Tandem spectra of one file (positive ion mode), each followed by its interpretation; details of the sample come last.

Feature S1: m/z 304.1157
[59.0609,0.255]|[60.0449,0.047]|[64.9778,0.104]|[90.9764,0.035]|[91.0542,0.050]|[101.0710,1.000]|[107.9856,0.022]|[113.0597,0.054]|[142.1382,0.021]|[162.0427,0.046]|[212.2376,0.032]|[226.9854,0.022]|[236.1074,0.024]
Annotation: Tentative composition C14H19NNaO5+. This spectrum alone may not be enough to confirm it. Much of the strong signal is not assigned to this ion. Observed at 7.2 min.

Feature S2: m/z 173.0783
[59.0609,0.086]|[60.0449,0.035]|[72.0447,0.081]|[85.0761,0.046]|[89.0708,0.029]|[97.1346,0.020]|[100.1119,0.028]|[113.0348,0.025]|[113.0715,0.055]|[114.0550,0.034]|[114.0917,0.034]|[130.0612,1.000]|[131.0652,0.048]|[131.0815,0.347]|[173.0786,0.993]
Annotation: Low-mass fragments fit 131.0815 C5H11N2O2+, 113.0715 C5H9N2O+. No confident formula. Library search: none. Observed at 7.1 min.

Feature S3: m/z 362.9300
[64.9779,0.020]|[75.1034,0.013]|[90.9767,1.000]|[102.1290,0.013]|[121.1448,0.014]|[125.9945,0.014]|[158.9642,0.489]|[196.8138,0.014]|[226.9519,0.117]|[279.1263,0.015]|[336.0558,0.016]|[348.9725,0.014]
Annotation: Probably not a sample metabolite as such: salt cluster ion, C2H9O10SNa6+. Confidence 0.97. Observed at 7.2 min.

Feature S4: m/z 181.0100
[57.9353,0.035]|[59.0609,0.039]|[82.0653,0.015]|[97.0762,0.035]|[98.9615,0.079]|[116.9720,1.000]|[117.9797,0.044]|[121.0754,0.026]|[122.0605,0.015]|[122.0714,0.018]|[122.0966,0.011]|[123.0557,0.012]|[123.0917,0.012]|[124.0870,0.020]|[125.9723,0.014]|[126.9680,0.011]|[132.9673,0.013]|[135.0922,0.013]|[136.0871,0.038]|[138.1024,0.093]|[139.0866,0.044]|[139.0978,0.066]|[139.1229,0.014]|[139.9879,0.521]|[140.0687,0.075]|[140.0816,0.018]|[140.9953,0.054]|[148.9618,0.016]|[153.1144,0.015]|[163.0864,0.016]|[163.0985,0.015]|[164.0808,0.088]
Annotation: Reads as inorganic or metal-containing ion. A better scan would help confirm this. Confidence 0.78. Observed at 7.1 min.

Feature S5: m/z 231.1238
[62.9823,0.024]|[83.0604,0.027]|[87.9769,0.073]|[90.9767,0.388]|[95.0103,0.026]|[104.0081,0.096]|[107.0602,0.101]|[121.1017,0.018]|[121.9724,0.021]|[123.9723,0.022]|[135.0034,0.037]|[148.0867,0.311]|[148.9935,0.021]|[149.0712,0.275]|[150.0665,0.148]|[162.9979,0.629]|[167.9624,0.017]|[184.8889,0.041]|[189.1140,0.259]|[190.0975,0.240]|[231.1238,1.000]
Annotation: The ion is C12H15N4O+. A better scan would help confirm this. Confidence 0.97. Observed at 7.2 min.
Peak assignments: 231.1238 = C12H15N4O+ (precursor); 190.0975 = C10H12N3O+; 189.1140 = C10H13N4+; 150.0665 = C7H8N3O+; 149.0712 = C8H9N2O+; 148.0867 = C8H10N3+; 107.0602 = C6H7N2+; 83.0604 = C4H7N2+

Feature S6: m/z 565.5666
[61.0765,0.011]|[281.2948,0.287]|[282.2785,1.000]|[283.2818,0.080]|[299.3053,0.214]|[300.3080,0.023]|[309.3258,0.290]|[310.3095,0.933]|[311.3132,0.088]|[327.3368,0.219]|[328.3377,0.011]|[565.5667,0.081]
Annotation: Likely N-[2-(hexadecanoylamino)ethyl]octadecanamide, CCCCCCCCCCCCCCCCCC(=O)NCCNC(=O)CCCCCCCCCCCCCCC or a close isomer (C36H72N2O2, [M+H]+). Confidence 0.73. Observed at 7.2 min.
Ranked candidates for C36H72N2O2 [M+H]+: N-[2-(hexadecanoylamino)ethyl]octadecanamide, CCCCCCCCCCCCCCCCCC(=O)NCCNC(=O)CCCCCCCCCCCCCCC, p=73%; something else, p=27%
Peak assignments: 565.5667 = C36H73N2O2+ (precursor); 327.3368 = C20H43N2O+; 310.3095 = C20H40NO+; 309.3258 = C20H41N2+; 299.3053 = C18H39N2O+; 282.2785 = C18H36NO+; 281.2948 = C18H37N2+

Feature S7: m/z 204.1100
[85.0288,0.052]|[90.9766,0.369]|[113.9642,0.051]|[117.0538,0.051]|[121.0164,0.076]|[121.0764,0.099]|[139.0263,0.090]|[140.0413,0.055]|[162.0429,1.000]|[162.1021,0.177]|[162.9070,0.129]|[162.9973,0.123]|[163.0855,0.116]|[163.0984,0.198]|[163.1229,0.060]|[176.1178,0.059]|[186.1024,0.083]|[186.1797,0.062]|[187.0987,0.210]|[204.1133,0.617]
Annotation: Low-mass fragments fit 162.1021 C9H12N3+, 121.0764 C7H9N2+. No confident formula. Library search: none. Observed at 7.2 min.

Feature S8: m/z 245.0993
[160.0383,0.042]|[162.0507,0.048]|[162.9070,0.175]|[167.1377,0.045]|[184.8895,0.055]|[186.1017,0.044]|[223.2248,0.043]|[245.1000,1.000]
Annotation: The ion is C9H18NaO6+. This ion alone may not settle the call. Observed at 7.2 min.

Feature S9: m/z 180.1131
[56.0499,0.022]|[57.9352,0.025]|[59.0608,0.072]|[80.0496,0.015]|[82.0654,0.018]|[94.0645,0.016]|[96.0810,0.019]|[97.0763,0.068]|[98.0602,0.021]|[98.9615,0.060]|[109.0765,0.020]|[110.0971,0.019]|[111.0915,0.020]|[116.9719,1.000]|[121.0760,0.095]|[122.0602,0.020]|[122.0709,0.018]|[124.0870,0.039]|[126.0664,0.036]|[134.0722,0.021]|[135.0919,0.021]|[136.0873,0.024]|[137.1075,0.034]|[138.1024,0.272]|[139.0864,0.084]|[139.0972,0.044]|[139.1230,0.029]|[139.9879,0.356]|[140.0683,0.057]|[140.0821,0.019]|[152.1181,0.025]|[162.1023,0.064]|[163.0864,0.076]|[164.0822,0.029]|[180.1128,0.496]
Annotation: Ion C9H14N3O+, likely [M+H]+ of C9H13N3O; structure open. Much of the strong signal is not assigned to this ion. Observed at 7.3 min.

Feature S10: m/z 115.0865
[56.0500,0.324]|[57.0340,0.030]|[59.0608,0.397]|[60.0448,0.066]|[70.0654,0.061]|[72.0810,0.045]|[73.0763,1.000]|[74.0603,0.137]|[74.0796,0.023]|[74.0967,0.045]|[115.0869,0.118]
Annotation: Ion C5H11N2O+, likely [M+H]+ of C5H10N2O; structure open. Confidence 0.90. Observed at 7.3 min.
Ranked candidates for C5H10N2O [M+H]+: N-(1-aminopropylidene)acetamide, CCC(N)=NC(C)=O, p=10%; N-ethanimidoyl-N-methylacetamide, CC(=N)N(C)C(C)=O, p=5%; something else, p=85%
Peak assignments: 115.0869 = C5H11N2O+ (precursor); 74.0603 = C3H8NO+; 73.0763 = C3H9N2+; 72.0810 = C4H10N+; 70.0654 = C4H8N+; 60.0448 = C2H6NO+; 59.0608 = C2H7N2+; 56.0500 = C3H6N+

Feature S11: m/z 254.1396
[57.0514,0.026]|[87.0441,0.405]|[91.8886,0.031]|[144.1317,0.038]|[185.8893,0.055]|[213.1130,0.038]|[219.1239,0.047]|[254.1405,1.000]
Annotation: Low-mass fragments fit 87.0441 C4H7O2+. Candidate ion formulas, none certain: C13H20NO4+ (46% of fragment height). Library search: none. Observed at 7.2 min.

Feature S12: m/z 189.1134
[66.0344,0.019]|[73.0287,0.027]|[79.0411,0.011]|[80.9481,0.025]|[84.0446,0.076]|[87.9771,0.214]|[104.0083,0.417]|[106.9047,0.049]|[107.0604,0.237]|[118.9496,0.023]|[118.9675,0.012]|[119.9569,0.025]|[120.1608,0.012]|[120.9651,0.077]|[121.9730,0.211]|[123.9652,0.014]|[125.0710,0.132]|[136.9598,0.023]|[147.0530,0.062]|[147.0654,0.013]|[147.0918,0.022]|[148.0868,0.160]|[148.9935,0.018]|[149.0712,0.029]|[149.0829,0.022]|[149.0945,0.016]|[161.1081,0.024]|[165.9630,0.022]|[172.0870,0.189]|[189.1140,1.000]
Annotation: Tentative composition C10H13N4+. Observed at 7.3 min.

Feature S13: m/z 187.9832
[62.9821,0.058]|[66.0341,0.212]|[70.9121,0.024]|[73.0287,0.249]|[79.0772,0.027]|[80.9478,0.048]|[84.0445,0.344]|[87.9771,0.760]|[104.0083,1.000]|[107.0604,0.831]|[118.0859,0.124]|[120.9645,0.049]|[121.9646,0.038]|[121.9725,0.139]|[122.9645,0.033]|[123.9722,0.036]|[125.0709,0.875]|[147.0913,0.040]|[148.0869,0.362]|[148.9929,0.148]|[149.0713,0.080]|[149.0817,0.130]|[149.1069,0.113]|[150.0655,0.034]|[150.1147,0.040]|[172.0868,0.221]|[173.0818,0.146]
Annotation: Reads as inorganic or metal-containing ion. A better scan would help confirm this. Confidence 0.75. Observed at 7.1 min.

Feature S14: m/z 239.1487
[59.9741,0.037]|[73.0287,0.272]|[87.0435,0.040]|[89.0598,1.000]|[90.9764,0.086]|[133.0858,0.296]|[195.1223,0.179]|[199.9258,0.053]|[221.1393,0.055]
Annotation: Likely pentaethylene glycol, OCCOCCOCCOCCOCCO (C10H22O6, [M+H]+). Confidence 0.87. Observed at 7.1 min.
Ranked candidates for C10H22O6 [M+H]+: pentaethylene glycol, OCCOCCOCCOCCOCCO, p=87%; something else, p=13%
Peak assignments: 221.1393 = C10H21O5+; 195.1223 = C8H19O5+; 133.0858 = C6H13O3+ (piece *CCOCCOCCO); 89.0598 = C4H9O2+ (piece *CCOCCO); 87.0435 = C4H7O2+; 73.0287 = C3H5O2+

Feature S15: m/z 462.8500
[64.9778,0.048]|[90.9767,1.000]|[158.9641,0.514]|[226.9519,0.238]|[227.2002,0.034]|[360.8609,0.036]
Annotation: Probably not a sample metabolite as such: salt cluster ion, C4H8O10Cl2Na6K+. Confidence 0.87. Observed at 7.2 min.

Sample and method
Source given for the study: environmental samples
Mass spectrometer: Q Exactive
Preparation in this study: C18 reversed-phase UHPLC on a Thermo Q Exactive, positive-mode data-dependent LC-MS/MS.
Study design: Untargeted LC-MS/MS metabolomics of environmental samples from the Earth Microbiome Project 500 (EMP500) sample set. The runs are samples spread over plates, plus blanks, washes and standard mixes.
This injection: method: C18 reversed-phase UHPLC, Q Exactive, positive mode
Data set: EMP 500 Metabolomics
